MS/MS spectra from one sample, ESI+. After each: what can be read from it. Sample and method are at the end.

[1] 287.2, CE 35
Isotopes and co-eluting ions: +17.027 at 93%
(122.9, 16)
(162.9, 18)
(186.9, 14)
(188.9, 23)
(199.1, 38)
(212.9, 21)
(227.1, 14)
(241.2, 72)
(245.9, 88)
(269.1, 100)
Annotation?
Tentative composition C16H31O4+. A better scan would help confirm this. Eluted at 1655 s.

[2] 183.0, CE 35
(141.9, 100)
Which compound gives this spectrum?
Likely inorganic or metal-containing ion. Eluted at 1605 s.

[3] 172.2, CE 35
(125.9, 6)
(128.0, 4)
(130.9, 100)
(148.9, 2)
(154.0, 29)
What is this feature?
Tentative composition C10H22NO+. Eluted at 1715 s.

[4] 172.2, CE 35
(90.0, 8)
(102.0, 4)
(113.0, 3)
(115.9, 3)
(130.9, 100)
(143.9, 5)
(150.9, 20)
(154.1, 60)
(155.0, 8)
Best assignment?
Tentative composition C10H22NO+. Eluted at 1691 s.

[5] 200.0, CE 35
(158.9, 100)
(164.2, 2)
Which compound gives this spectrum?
Likely inorganic or metal-containing ion. The spectrum may be mixed. Eluted at 1650 s.

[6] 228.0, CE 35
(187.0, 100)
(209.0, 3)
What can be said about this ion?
Likely inorganic or metal-containing ion. The spectrum may be mixed. Eluted at 1658 s.

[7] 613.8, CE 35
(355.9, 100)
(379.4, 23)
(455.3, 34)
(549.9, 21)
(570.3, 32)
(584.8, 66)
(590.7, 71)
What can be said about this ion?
Likely inorganic or metal-containing ion. The spectrum may be mixed. Eluted at 1648 s.

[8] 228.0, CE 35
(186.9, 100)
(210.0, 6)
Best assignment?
Likely inorganic or metal-containing ion. Eluted at 1592 s.

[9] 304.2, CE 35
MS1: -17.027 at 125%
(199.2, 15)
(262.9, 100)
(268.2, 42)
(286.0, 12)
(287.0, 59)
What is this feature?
Tentative composition C16H34NO4+. Another ion of the same compound would help confirm this. Eluted at 1669 s.

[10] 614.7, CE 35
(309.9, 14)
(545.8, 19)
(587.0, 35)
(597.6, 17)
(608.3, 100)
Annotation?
Likely inorganic or metal-containing ion. Eluted at 1684 s.

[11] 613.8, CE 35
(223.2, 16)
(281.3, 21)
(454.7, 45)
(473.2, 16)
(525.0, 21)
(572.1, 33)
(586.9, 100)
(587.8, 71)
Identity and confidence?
Likely inorganic or metal-containing ion. The spectrum may be mixed. Eluted at 1655 s.

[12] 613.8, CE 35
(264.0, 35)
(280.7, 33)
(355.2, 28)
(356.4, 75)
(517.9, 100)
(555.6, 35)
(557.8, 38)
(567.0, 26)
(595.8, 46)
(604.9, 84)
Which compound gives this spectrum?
Likely inorganic or metal-containing ion. The spectrum may be mixed. Eluted at 1631 s.

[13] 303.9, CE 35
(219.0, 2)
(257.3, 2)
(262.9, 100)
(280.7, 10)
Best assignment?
Likely inorganic or metal-containing ion. Eluted at 1729 s.

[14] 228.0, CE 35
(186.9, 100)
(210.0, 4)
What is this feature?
Likely inorganic or metal-containing ion. Eluted at 1724 s.

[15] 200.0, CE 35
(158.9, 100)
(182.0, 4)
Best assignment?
Likely inorganic or metal-containing ion. Eluted at 1710 s.

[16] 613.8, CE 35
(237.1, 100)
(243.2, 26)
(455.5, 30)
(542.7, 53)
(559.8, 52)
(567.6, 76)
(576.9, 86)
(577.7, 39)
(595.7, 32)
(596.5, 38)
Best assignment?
Likely inorganic or metal-containing ion. Eluted at 1640 s.

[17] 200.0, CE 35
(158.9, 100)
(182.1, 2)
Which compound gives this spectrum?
Likely inorganic or metal-containing ion. The spectrum may be mixed. Eluted at 1624 s.

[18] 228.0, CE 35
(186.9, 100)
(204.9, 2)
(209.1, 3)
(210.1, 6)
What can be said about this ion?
Likely inorganic or metal-containing ion. Eluted at 1627 s.

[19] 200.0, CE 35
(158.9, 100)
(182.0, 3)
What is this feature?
Likely inorganic or metal-containing ion. The spectrum may be mixed. Eluted at 1576 s.

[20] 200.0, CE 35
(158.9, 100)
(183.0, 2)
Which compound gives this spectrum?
Likely inorganic or metal-containing ion. Eluted at 1708 s.

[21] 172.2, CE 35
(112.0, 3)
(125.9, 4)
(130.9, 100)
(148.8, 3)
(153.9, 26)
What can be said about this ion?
Tentative composition C10H22NO+. Eluted at 1633 s.

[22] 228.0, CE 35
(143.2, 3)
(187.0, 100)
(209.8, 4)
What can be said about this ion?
Likely inorganic or metal-containing ion. Eluted at 1604 s.

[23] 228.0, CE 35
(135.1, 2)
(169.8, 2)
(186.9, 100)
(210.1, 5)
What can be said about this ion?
Likely inorganic or metal-containing ion. The spectrum may be mixed. Eluted at 1699 s.

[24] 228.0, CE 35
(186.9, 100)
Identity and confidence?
Likely inorganic or metal-containing ion. A better scan would help confirm this. Eluted at 1662 s.

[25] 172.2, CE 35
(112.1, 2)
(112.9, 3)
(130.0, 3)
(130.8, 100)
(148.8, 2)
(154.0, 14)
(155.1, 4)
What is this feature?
Tentative composition C10H22NO+. Eluted at 1606 s.

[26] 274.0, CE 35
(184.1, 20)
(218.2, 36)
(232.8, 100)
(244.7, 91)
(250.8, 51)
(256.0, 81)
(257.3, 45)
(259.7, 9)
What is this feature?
Likely inorganic or metal-containing ion. Eluted at 1727 s.

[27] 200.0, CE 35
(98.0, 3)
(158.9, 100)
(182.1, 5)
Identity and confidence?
Likely inorganic or metal-containing ion. Eluted at 1571 s.

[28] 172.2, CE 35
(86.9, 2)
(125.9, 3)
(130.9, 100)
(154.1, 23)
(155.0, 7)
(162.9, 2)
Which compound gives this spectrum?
Tentative composition C10H22NO+. The spectrum may be mixed. Eluted at 1585 s.

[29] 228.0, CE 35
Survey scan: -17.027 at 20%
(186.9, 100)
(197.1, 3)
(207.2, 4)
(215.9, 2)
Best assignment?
Likely inorganic or metal-containing ion. Eluted at 1691 s.

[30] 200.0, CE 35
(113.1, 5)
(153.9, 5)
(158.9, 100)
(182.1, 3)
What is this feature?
Likely inorganic or metal-containing ion. The spectrum may be mixed. Eluted at 1684 s.

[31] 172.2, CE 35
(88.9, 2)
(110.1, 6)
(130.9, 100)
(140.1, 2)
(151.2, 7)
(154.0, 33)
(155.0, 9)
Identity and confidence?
Tentative composition C10H22NO+. The spectrum may be mixed. Eluted at 1717 s.

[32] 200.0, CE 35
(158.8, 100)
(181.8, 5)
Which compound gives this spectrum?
Likely inorganic or metal-containing ion. The spectrum may be mixed. Eluted at 1682 s.

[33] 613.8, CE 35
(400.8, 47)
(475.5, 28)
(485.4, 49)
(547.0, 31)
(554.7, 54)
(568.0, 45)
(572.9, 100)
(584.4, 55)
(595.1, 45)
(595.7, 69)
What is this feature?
Likely inorganic or metal-containing ion. The spectrum may be mixed. Eluted at 1585 s.

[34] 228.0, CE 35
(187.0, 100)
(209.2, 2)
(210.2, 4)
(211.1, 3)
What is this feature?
Likely inorganic or metal-containing ion. Eluted at 1631 s.

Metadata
Instrument: LTQ-FT (Thermo Fisher Scientific)
This injection: blank injection
Data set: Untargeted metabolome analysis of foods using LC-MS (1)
